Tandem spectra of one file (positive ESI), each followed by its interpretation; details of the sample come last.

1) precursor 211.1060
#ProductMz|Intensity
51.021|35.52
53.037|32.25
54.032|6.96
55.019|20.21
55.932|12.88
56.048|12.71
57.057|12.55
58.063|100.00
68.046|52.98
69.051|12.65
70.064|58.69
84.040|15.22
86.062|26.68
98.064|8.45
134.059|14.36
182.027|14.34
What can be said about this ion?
Best ion formula, uncertain: C10H15N2O3+. A better scan would help confirm this. Much of the strong signal is not assigned to this ion. RT = 0.6 min

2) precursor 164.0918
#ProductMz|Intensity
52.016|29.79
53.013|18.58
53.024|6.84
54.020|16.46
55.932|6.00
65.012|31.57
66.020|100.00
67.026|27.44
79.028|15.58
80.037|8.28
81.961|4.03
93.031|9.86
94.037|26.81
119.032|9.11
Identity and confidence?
Peaks explained: 79.028 C4H3N2+, 65.012 C3HN2+, 53.013 C2HN2+. [M+H]+ of C7H9N5, probably 6-dimethylaminopurine, CN(C)c1ncnc2nc[nH]c12. (p = 0.88). RT = 0.6 min.
Ranked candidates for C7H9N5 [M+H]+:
  6-dimethylaminopurine, CN(C)c1ncnc2nc[nH]c12 (88%)
  none of these (12%)

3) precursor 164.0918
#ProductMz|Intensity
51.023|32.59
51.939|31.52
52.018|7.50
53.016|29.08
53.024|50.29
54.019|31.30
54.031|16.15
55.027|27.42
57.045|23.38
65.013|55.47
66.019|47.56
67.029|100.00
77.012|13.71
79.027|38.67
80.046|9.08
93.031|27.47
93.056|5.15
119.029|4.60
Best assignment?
Fragment formulas: 67.029 C3H3N2+, 65.013 C3HN2+. [M+H]+ of C7H9N5, probably 6-dimethylaminopurine, CN(C)c1ncnc2nc[nH]c12. (p = 0.83). RT = 0.6 min.
Ranked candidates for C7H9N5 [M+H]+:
  6-dimethylaminopurine, CN(C)c1ncnc2nc[nH]c12 (83%)
  none of these (17%)

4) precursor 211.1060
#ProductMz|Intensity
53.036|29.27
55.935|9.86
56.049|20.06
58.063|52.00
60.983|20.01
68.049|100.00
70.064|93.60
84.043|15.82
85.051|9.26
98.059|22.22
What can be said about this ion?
Assigned ions: 98.059 C5H8NO+, 70.064 C4H8N+, 68.049 C4H6N+, 58.063 C3H8N+. Best ion formula, uncertain: C10H15N2O3+. Class: Carboxylic acids and derivatives. (p = 0.54). RT = 0.6 min

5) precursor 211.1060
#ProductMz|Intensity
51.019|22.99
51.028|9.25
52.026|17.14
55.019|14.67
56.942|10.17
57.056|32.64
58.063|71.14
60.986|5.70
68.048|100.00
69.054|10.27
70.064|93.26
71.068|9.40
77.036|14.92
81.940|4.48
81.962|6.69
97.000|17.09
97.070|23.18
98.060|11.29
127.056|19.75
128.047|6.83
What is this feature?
Best ion formula, uncertain: C10H15N2O3+. Another ion of the same compound would help confirm this. (p = 0.85). RT = 0.6 min

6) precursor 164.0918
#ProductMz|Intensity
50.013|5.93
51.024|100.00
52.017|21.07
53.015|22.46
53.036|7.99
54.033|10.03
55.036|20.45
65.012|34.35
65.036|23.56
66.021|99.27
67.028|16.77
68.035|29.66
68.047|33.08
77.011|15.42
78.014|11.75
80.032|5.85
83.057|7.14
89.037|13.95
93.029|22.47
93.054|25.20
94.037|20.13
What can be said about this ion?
Peaks explained: 65.012 C3HN2+, 53.015 C2HN2+, 51.024 C4H3+. Best ion formula, uncertain: C7H10N5+. (p = 0.70). RT = 0.6 min.
Ranked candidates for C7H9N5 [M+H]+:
  6-dimethylaminopurine, CN(C)c1ncnc2nc[nH]c12 (37%)
  none of these (63%)

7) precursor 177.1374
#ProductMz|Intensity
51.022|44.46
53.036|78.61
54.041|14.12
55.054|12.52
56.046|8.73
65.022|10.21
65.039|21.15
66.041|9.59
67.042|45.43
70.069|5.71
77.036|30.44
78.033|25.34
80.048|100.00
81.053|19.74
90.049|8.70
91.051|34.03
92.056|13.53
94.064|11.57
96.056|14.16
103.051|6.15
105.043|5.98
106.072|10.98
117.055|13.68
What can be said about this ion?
Likely formula C11H16N2 ([M+H]+, ion C11H17N2+). A better scan would help confirm this. (p = 0.81). RT = 0.6 min

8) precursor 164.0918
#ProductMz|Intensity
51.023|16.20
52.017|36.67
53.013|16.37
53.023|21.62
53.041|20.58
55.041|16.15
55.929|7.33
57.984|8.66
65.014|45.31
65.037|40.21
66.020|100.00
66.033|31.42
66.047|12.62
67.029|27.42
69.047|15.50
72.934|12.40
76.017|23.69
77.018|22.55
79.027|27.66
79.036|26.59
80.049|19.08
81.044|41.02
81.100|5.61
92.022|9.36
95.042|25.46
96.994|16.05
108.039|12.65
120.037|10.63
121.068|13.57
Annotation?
Fragment formulas: 81.044 C4H5N2+, 66.033 C4H4N+, 65.014 C3HN2+, 52.017 C3H2N+. Best ion formula, uncertain: C7H10N5+. (p = 0.59). RT = 0.6 min

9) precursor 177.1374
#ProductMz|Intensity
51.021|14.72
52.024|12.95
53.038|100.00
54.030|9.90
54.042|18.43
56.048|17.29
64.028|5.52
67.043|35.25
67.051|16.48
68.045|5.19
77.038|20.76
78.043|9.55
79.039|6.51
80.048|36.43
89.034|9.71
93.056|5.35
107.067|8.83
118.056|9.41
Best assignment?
Likely formula C11H16N2 ([M+H]+, ion C11H17N2+). A better scan would help confirm this. (p = 0.81). RT = 0.6 min

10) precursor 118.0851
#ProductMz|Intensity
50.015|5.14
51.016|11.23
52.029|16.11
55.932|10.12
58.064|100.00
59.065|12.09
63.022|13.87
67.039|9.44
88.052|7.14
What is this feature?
Composition C5H12NO2+; not identified further. A better scan would help confirm this. (p = 0.96). RT = 0.6 min

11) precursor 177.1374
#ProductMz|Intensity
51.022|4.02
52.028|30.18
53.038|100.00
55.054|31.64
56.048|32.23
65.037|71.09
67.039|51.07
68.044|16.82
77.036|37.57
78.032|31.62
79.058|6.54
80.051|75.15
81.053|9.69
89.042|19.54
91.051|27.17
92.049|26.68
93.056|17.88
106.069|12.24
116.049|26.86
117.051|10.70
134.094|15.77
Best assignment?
Peaks explained: 92.049 C6H6N+, 78.032 C5H4N+, 65.037 C5H5+, 56.048 C3H6N+, 55.054 C4H7+, 53.038 C4H5+. Likely formula C11H16N2 ([M+H]+, ion C11H17N2+). Much of the strong signal is not assigned to this ion. RT = 0.7 min

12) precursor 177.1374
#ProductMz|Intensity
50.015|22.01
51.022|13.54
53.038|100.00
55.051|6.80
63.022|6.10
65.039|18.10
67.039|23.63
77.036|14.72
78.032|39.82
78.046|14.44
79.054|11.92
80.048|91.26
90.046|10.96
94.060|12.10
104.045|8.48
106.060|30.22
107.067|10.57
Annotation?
Fragments: 80.048 C5H6N+, 79.054 C6H7+, 78.032 C5H4N+, 65.039 C5H5+, 53.038 C4H5+, 51.022 C4H3+. Likely formula C11H16N2 ([M+H]+, ion C11H17N2+). (p = 0.85). RT = 0.7 min

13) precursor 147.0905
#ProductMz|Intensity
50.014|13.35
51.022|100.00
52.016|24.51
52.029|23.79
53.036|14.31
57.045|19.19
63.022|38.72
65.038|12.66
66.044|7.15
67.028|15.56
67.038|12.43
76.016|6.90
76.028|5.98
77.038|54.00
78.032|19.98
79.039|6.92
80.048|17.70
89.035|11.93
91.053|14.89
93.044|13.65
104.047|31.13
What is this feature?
Fragments: 80.048 C5H6N+, 78.032 C5H4N+, 77.038 C6H5+, 63.022 C5H3+, 57.045 C2H5N2+, 51.022 C4H3+. Likely formula C9H10N2 ([M+H]+, ion C9H11N2+). (p = 0.87). RT = 0.7 min.
Ranked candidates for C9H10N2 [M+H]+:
  Dimethylbenzimidazole, Cc1cc2nc[nH]c2cc1C (12%)
  none of these (88%)

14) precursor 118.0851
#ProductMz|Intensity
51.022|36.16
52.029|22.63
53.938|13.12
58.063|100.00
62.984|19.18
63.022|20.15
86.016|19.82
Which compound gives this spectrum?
Composition C5H12NO2+; not identified further. A better scan would help confirm this. Much of the strong signal is not assigned to this ion. RT = 0.7 min

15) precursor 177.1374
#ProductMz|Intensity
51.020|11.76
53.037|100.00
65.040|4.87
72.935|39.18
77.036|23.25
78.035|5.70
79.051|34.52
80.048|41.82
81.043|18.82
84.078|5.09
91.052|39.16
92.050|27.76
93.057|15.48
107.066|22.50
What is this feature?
Likely formula C11H16N2 ([M+H]+, ion C11H17N2+). A better scan would help confirm this. (p = 0.86). RT = 0.7 min.
Ranked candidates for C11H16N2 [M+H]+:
  1-Benzylpiperazine, c1ccc(CN2CCNCC2)cc1 (11%)
  none of these (89%)

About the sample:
Organism or sample type: Antarctic bacteria
MS platform: Agilent QTOF
Preparation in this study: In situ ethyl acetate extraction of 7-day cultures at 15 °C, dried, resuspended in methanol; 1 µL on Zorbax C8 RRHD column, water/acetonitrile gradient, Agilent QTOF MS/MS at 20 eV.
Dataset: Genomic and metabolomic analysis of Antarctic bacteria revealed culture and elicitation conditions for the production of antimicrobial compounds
